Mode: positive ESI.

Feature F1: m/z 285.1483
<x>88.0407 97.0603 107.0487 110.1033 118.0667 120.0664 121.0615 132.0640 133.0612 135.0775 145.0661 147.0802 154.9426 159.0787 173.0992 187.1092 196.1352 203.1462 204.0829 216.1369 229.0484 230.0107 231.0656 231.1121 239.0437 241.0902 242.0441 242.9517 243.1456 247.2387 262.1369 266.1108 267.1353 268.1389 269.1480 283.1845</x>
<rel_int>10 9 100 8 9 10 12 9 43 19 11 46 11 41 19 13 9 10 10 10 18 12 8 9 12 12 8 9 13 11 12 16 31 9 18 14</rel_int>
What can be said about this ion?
The ion is C18H21O3+. Some main peaks are unassigned, so the spectrum may be mixed. Retention time: 225 s.

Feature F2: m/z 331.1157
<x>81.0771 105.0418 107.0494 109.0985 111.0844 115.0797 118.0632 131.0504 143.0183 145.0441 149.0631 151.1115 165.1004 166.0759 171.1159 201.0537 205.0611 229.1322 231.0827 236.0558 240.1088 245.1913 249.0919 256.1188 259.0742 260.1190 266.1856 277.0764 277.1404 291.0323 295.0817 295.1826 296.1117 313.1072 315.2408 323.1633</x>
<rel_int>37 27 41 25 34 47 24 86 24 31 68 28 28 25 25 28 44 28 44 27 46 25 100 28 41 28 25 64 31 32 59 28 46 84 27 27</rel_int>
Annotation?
Low-mass fragments fit 151.1115 C10H15O+, 107.0494 C7H7O+. Retention time: 220 s.

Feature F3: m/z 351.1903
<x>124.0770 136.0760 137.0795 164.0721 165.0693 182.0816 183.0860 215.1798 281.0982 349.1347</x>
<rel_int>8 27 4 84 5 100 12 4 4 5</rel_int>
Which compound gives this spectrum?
Ion formula probably C18H27N2O5+. This scan alone may not settle the call. Retention time: 210 s.
Peak formulas, by exact mass: 136.0760 C8H10NO+; 165.0693 C13H9+ (C5H18N2O5 lost); 182.0816 C9H12NO3+ (C9H15NO2 lost); 215.1798 C16H23+ (C2H4N2O5 lost)

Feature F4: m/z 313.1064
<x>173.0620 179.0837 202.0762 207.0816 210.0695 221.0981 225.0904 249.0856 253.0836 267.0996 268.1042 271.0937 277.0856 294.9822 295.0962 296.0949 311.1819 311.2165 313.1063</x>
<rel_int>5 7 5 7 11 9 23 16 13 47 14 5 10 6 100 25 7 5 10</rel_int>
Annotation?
The ion is C18H17O5+. This scan alone may not settle the call. Retention time: 202 s.

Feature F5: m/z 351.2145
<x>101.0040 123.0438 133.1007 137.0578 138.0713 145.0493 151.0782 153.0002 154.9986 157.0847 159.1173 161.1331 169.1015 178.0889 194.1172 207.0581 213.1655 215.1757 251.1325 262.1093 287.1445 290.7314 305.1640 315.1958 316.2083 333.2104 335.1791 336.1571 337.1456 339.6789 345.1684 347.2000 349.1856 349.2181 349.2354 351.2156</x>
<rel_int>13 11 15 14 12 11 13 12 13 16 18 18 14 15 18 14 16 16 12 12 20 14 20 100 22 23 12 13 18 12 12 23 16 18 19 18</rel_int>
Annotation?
Low-mass fragments fit 169.1015 C13H13+, 159.1173 C12H15+, 133.1007 C10H13+, 123.0438 C7H7O2+. Retention time: 199 s.

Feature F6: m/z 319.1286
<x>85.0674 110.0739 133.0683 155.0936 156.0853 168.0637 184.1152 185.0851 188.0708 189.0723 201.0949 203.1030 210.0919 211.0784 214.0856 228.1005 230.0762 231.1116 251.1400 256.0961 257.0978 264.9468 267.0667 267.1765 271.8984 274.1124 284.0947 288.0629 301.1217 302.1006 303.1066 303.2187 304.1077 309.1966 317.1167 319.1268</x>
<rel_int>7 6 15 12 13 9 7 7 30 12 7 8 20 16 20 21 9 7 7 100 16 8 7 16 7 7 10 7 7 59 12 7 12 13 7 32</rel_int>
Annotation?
Ion formula probably C16H19N2O5+. Retention time: 211 s.

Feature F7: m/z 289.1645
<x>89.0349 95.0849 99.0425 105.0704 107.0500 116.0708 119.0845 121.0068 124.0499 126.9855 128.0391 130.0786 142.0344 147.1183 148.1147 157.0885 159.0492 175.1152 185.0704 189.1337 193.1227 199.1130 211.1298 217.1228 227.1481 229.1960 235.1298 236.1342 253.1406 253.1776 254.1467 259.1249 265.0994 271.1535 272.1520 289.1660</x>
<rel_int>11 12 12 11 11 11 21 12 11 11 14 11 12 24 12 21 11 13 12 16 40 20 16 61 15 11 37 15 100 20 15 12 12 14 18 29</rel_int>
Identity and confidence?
Ion formula probably C14H25O6+. Retention time: 194 s.

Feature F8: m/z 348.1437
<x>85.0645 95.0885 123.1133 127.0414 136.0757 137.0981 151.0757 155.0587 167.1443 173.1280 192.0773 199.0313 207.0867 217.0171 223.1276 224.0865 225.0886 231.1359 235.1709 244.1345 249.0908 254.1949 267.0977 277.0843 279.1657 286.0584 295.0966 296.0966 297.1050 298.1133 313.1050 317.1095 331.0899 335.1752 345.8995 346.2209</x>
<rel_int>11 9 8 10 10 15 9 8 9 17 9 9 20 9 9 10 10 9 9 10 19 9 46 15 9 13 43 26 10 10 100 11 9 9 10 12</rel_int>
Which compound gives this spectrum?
Ion formula probably C18H22NO6+. Retention time: 205 s.

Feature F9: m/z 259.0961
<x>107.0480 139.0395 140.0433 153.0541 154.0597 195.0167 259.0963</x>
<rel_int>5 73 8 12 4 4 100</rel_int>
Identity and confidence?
Ion C15H15O4+, likely [M+H]+ of C15H14O4; structure open. This scan alone may not settle the call. Retention time: 210 s.
Structure candidates for C15H14O4 [M+H]+, most likely first: 5'-Hydroxyequol, Oc1ccc(C2COc3cc(O)cc(O)c3C2)cc1 0.12; Apigeniflavan, Oc1ccc(C2CCc3c(O)cc(O)cc3O2)cc1 0.04; Epidistenin, Oc1cc(O)c2c(c1)OC(c1ccccc1)C(O)C2 0.04; other 0.80
Peak formulas, by exact mass: 139.0395 C7H7O3+ (C8H8O lost); 153.0541 C8H9O3+ (C7H6O lost); 259.0963 C15H15O4+ precursor

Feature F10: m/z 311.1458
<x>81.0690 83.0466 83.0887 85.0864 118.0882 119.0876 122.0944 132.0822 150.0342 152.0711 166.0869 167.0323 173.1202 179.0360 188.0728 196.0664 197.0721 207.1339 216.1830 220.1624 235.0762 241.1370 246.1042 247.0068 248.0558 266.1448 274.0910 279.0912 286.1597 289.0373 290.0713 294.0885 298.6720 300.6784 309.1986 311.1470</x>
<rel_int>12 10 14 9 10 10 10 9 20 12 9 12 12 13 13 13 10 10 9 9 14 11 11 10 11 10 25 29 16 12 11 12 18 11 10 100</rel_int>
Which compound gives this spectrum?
Ion formula probably C14H24NaO6+. Another ion of the same compound would help confirm this. Some main peaks are unassigned, so the spectrum may be mixed. Retention time: 194 s.

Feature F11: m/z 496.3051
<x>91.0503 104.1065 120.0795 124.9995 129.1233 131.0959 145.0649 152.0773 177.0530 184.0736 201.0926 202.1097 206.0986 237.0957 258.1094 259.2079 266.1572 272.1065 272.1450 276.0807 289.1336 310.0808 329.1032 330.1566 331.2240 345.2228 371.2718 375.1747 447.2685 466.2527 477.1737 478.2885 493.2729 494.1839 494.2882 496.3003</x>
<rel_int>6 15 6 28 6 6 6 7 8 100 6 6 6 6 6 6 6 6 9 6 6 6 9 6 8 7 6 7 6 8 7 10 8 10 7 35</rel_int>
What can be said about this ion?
Ion formula probably C23H47NO8P+. This scan alone may not settle the call. Retention time: 229 s.
Peak formulas, by exact mass: 104.1065 C5H14NO+; 124.9995 C2H6O4P+; 145.0649 C10H9O+; 184.0736 C5H15NO4P+; 258.1094 C8H21NO6P+; 371.2718 C21H40O3P+ (C2H7NO5 lost); 496.3003 C23H47NO8P+ precursor

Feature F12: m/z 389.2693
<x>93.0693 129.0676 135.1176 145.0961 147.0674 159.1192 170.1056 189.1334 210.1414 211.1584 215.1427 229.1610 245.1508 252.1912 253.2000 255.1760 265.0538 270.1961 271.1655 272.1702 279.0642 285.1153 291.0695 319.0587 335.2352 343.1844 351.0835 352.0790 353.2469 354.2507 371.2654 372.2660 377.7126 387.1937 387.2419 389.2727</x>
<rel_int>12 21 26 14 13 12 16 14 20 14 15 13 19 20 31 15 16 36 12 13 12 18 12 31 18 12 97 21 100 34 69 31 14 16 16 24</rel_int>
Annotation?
The ion is C24H37O4+. This scan alone may not settle the call. Some main peaks are unassigned, so the spectrum may be mixed. Retention time: 221 s.

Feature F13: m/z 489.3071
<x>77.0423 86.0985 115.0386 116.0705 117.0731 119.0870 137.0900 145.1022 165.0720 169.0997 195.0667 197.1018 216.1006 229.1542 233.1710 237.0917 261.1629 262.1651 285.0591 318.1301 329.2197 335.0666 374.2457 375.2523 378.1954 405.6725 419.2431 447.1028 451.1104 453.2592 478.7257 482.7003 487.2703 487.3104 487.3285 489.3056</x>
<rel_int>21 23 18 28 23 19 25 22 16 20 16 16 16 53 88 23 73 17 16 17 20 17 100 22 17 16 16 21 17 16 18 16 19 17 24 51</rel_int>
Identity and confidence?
Ion formula probably C26H41N4O5+. Retention time: 217 s.

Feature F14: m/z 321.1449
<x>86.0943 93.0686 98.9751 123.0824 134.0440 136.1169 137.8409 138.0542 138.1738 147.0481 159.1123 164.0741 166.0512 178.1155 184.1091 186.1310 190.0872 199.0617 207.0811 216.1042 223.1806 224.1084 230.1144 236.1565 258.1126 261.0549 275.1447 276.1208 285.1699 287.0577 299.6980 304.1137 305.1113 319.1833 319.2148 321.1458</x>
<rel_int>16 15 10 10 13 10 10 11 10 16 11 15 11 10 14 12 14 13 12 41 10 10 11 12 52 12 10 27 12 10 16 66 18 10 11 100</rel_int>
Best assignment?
Ion formula probably C16H21N2O5+. This scan alone may not settle the call. Retention time: 219 s.

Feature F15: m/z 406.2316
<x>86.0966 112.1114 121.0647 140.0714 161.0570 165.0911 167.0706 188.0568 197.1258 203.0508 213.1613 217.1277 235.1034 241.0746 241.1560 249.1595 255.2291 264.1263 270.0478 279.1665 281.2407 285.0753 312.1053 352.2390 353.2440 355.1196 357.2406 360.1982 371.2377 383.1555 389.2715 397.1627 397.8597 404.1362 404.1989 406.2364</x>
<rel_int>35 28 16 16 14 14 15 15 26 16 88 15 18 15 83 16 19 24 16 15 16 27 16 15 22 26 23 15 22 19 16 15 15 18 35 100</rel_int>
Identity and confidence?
Low-mass fragments fit 167.0706 C9H11O3+, 165.0911 C10H13O2+, 121.0647 C8H9O+, 86.0966 C5H12N+. Often a marker: 86.0966 (leucine or isoleucine immonium); isomers are possible. Retention time: 219 s.

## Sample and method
Organism or sample type: Mus musculus
Mass spectrometer: maXis
Preparation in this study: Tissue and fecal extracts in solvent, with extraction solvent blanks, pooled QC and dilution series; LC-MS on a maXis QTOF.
Title: CalTech murine model autism study
MassIVE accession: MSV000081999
